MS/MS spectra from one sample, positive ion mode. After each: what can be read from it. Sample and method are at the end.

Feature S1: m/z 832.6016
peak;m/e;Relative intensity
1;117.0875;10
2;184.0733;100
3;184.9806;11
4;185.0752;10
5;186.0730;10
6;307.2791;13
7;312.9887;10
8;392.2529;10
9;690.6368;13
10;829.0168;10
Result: A weak lead: PS 39:1, C45H86NO10P, [M+H]+. A better scan would help confirm this. (p = 0.53). Observed at 6.8 min.

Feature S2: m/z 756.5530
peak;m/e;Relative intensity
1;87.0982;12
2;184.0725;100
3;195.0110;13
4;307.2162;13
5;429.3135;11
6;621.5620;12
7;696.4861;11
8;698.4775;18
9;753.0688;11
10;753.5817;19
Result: Likely formula C42H78NO8P ([M+H]+, ion C42H79NO8P+). (p = 0.74). Observed at 8.3 min.
Fragment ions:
  429.3135 C24H46O4P+
  698.4775 C38H69NO8P+ (C4H10 lost)

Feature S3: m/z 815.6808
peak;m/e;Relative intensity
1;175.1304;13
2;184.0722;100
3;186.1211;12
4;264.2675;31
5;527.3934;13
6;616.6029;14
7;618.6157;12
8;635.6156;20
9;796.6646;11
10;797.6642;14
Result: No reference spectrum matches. No confident formula. Precursor loses C6H12O6 to 635.6156. Observed at 10.1 min.

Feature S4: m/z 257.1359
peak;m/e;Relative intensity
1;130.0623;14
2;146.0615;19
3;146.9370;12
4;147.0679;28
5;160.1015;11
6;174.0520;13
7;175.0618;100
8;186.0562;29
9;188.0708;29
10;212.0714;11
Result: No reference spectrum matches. No confident formula. Observed at 12.8 min.

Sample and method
MS platform: maXis
Sample metadata: run type: blank
Dataset: CF Strains ASM Media
Accession: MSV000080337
